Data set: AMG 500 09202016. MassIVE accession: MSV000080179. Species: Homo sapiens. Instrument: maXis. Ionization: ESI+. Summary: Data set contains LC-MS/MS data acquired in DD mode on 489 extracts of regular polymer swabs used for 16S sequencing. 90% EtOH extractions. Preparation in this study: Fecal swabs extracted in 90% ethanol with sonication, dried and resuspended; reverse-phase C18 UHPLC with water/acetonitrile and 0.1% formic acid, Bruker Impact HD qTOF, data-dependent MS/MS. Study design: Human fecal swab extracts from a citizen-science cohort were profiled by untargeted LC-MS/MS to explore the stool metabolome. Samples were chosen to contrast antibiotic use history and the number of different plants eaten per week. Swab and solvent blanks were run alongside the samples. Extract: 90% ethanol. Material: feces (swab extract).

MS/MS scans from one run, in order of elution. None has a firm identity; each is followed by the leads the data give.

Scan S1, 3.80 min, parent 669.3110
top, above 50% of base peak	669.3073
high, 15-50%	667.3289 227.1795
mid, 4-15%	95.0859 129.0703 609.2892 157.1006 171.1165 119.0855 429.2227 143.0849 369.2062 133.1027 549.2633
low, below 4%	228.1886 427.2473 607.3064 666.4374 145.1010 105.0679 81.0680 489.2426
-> Best ion formula, uncertain: C31H50NaO14+. A better scan would help confirm this. (p = 0.67).
Annotated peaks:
- m/z 95.0859 C7H11+
- m/z 119.0855 C9H11+
- m/z 129.0703 C10H9+
- m/z 143.0849 C11H11+
- m/z 145.1010 C11H13+
- m/z 157.1006 C12H13+
- m/z 171.1165 C13H15+
- m/z 227.1795 C17H23+
- m/z 429.2227 C23H34NaO6+
- m/z 489.2426 C25H38NaO8+
- m/z 549.2633 C27H42NaO10+
- m/z 607.3064 C30H48NaO11+ (CH2O3 lost)
- m/z 669.3073 precursor

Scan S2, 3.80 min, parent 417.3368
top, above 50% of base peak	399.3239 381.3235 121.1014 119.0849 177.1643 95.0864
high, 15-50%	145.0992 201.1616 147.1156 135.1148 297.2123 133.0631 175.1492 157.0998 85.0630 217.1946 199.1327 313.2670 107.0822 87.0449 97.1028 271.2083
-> The ion is C27H45O3+.

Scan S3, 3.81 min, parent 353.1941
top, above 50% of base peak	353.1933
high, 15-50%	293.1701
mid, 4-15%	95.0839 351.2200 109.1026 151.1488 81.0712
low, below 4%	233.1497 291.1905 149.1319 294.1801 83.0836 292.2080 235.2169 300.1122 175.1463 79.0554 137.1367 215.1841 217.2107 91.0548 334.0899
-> Best ion formula, uncertain: C17H30NaO6+. A better scan would help confirm this. (p = 0.85).
Annotated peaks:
- m/z 91.0548 C7H7+
- m/z 149.1319 C11H17+
- m/z 151.1488 C11H19+
- m/z 233.1497 C13H22NaO2+
- m/z 293.1701 C15H26NaO4+ (C2H4O2 lost)
- m/z 353.1933 precursor

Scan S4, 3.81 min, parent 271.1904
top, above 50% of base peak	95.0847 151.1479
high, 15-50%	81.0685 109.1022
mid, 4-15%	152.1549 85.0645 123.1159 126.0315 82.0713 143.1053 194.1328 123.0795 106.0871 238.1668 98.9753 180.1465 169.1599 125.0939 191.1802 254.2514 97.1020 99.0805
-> C15H27O4+; most likely C15H26O4 as [M+H]+. No structure assigned. A better scan would help confirm this. (p = 0.84).
Annotated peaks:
- m/z 85.0645 C5H9O+
- m/z 95.0847 C7H11+
- m/z 99.0805 C6H11O+
- m/z 123.0795 C8H11O+
- m/z 123.1159 C9H15+
- m/z 151.1479 C11H19+

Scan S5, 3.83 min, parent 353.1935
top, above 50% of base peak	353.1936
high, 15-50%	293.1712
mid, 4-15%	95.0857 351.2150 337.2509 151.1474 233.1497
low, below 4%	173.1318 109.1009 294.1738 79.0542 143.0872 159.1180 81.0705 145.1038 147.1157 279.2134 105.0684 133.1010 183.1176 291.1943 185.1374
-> Best ion formula, uncertain: C17H30NaO6+. (p = 0.89).
Annotated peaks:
- m/z 79.0542 C6H7+
- m/z 81.0705 C6H9+
- m/z 95.0857 C7H11+
- m/z 109.1009 C8H13+
- m/z 133.1010 C10H13+
- m/z 147.1157 C11H15+
- m/z 151.1474 C11H19+
- m/z 173.1318 C13H17+
- m/z 233.1497 C13H22NaO2+
- m/z 293.1712 C15H26NaO4+ (C2H4O2 lost)
- m/z 353.1936 precursor

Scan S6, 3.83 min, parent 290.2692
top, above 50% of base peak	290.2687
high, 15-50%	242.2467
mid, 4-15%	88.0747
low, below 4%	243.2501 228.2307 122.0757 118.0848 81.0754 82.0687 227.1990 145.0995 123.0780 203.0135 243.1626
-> The ion is C16H36NO3+. A better scan would help confirm this. (p = 0.94).
Annotated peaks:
- m/z 88.0747 C4H10NO+
- m/z 228.2307 C14H30NO+ (C2H6O2 lost)
- m/z 242.2467 C15H32NO+ (CH4O2 lost)
- m/z 290.2687 precursor
Possible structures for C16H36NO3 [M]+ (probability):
- 0.30 dodecyl-hydroxy-bis(2-hydroxyethyl)azanium, CCCCCCCCCCCC[N+](O)(CCO)CCO
- 0.70 not listed

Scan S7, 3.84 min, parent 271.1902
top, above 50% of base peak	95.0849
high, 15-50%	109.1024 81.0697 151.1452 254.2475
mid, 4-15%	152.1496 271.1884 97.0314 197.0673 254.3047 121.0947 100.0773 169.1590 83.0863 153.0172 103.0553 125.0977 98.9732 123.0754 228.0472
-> C15H27O4+; most likely C15H26O4 as [M+H]+. No structure assigned. A better scan would help confirm this. (p = 0.84).
Annotated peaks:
- m/z 81.0697 C6H9+
- m/z 83.0863 C6H11+
- m/z 95.0849 C7H11+
- m/z 169.1590 C11H21O+
- m/z 271.1884 precursor

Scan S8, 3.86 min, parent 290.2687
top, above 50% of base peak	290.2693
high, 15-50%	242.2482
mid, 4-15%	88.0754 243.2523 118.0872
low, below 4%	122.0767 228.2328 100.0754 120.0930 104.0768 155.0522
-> The ion is C16H36NO3+. A better scan would help confirm this. (p = 0.95).
Annotated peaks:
- m/z 88.0754 C4H10NO+
- m/z 100.0754 C5H10NO+
- m/z 228.2328 C14H30NO+ (C2H6O2 lost)
- m/z 242.2482 C15H32NO+ (CH4O2 lost)
- m/z 290.2693 precursor
Possible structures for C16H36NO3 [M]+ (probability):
- 0.30 dodecyl-hydroxy-bis(2-hydroxyethyl)azanium, CCCCCCCCCCCC[N+](O)(CCO)CCO
- 0.70 not listed

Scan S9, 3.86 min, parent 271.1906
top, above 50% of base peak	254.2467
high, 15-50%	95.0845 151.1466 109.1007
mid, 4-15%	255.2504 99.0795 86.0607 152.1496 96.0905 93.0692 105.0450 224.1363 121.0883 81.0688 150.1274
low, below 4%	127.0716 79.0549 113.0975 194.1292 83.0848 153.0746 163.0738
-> The ion is C15H27O4+. A better scan would help confirm this. Much of the strong signal is not assigned to this ion.

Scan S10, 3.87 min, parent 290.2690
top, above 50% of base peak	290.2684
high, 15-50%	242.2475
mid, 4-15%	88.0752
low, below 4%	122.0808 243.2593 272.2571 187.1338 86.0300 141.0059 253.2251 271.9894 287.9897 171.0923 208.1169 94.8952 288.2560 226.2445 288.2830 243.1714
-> Best ion formula, uncertain: C16H36NO3+. A better scan would help confirm this. (p = 0.83).
Annotated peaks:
- m/z 88.0752 C4H10NO+
- m/z 122.0808 C4H12NO3+
- m/z 242.2475 C15H32NO+ (CH4O2 lost)
- m/z 272.2571 C16H34NO2+ (H2O lost)
- m/z 290.2684 precursor

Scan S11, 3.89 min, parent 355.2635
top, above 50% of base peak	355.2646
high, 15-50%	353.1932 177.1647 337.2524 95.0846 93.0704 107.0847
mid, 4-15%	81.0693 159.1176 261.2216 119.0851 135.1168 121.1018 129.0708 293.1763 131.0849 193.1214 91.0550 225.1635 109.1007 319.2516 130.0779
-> Neutral losses: H2O to 337.2524. Fragments with one fitting formula: 135.1168 C10H15+, 131.0849 C10H11+, 119.0851 C9H11+, 109.1007 C8H13+, 107.0847 C8H11+, 95.0846 C7H11+, 93.0704 C7H9+, 81.0693 C6H9+. No confident formula. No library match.

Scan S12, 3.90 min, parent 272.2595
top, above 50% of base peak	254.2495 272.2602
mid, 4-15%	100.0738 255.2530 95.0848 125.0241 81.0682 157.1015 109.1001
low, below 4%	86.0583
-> Neutral losses: H2O to 254.2495. No confident formula. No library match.

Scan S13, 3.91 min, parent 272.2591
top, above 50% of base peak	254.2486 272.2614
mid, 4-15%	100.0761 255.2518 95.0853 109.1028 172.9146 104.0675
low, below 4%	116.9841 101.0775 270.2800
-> Neutral losses: H2O to 254.2486. Tentative formulas, best first: C16H34NO2+ (47% of fragment height). Top candidate: [M+H]+ of C16H33NO2. If C16H34NO2+: assigned ions: 254.2486 C16H32NO+, 100.0761 C5H10NO+, 95.0853 C7H11+. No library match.

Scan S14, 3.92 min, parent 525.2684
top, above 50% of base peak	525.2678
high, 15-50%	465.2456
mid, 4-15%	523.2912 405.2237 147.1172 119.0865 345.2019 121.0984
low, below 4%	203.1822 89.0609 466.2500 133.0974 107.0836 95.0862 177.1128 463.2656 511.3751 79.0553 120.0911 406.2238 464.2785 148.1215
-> Best ion formula, uncertain: C25H42NaO10+. A better scan would help confirm this. (p = 0.71).
Annotated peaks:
- m/z 95.0862 C7H11+
- m/z 147.1172 C11H15+
- m/z 345.2019 C19H30NaO4+
- m/z 405.2237 C21H34NaO6+
- m/z 463.2656 C24H40NaO7+ (CH2O3 lost)
- m/z 465.2456 C23H38NaO8+ (C2H4O2 lost)
- m/z 525.2678 precursor

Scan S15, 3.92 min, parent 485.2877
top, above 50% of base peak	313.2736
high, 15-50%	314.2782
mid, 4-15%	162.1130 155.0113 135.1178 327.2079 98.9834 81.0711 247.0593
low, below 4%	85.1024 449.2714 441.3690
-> Tentatively the lipid LPG 16:0 (C22H45O9P, [M+H]+). A better scan would help confirm this. (p = 0.63).
Annotated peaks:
- m/z 98.9834 H4O4P+
- m/z 313.2736 C19H37O3+

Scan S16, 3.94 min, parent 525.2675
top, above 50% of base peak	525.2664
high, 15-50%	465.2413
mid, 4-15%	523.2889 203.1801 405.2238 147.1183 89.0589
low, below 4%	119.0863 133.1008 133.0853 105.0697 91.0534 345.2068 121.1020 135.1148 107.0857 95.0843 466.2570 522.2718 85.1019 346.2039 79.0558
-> Best ion formula, uncertain: C25H42NaO10+. A better scan would help confirm this.

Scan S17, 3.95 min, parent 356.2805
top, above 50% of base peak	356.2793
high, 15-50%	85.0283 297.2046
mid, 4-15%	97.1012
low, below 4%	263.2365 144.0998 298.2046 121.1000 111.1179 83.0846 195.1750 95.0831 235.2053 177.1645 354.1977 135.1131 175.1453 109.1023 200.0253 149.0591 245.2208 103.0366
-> The ion is C20H38NO4+. Likely class: Fatty Acyls. A better scan would help confirm this. (p = 0.98).
Annotated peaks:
- m/z 83.0846 C6H11+
- m/z 85.0283 C4H5O2+
- m/z 97.1012 C7H13+
- m/z 121.1000 C9H13+
- m/z 235.2053 C16H27O+
- m/z 263.2365 C18H31O+ (C2H7NO3 lost)
- m/z 297.2046 C17H29O4+ (C3H9N lost)
- m/z 356.2793 precursor

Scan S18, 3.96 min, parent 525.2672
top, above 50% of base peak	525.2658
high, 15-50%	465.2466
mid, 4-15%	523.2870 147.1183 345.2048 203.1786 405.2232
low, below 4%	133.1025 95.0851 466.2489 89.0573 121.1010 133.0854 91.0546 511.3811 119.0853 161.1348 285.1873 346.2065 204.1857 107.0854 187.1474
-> Best ion formula, uncertain: C25H42NaO10+. A better scan would help confirm this. (p = 0.79).
Annotated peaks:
- m/z 91.0546 C7H7+
- m/z 95.0851 C7H11+
- m/z 107.0854 C8H11+
- m/z 119.0853 C9H11+
- m/z 121.1010 C9H13+
- m/z 133.0854 C6H13O3+
- m/z 187.1474 C14H19+
- m/z 203.1786 C15H23+
- m/z 405.2232 C21H34NaO6+
- m/z 525.2658 precursor

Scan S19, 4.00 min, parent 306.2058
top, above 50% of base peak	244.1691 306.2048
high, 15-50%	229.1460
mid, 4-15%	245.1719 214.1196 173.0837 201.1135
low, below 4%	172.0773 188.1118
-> C18H28NO3+; most likely C18H27NO3 as [M+H]+. No structure assigned. (p = 0.80).
Annotated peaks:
- m/z 229.1460 C15H19NO+•
- m/z 244.1691 C16H22NO+ (C2H6O2 lost)
- m/z 306.2048 precursor

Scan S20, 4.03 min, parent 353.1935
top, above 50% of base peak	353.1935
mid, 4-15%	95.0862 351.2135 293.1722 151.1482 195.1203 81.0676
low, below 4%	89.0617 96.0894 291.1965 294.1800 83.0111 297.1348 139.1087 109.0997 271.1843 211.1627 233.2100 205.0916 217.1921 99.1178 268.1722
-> Best ion formula, uncertain: C17H30NaO6+. A better scan would help confirm this. (p = 0.82).
Annotated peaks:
- m/z 83.0111 C2H4NaO2+
- m/z 95.0862 C7H11+
- m/z 139.1087 C7H16NaO+
- m/z 151.1482 C11H19+
- m/z 233.2100 C13H29O3+
- m/z 293.1722 C15H26NaO4+ (C2H4O2 lost)
- m/z 353.1935 precursor

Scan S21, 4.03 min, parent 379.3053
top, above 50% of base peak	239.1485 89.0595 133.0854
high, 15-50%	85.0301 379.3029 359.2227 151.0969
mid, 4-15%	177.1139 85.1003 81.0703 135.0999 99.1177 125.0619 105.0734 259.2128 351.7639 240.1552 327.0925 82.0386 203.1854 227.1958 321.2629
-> C20H43O6+; most likely C20H42O6 as [M+H]+. No structure assigned. Likely class: Organooxygen compounds. (p = 0.87).
Annotated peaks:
- m/z 81.0703 C6H9+
- m/z 85.1003 C6H13+
- m/z 89.0595 C4H9O2+
- m/z 133.0854 C6H13O3+
- m/z 151.0969 C6H15O4+
- m/z 239.1485 C10H23O6+
- m/z 321.2629 C17H37O5+ (C3H6O lost)
- m/z 379.3029 precursor
Possible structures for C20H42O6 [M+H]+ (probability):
- 0.39 2-[2-[2-[2-(2-decoxyethoxy)ethoxy]ethoxy]ethoxy]ethanol, CCCCCCCCCCOCCOCCOCCOCCOCCO
- 0.09 CC(C)CCCCCCCOCCOCCOCCOCCOCCO
- 0.07 CCCCCCC(C)CCOCCOCCOCCOCCOCCO
- 0.04 CCCCCCCC(C)COCCOCCOCCOCCOCCO
- 0.04 CCCCCCC(CC)COCCOCCOCCOCCOCCO
- 0.37 not listed

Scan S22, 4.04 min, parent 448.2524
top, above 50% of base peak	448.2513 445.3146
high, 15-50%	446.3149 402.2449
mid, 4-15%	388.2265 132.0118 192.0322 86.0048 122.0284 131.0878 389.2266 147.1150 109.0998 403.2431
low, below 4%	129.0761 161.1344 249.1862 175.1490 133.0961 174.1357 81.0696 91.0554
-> Best ion formula, uncertain: C21H38NO9+. The call may need more than this one scan.
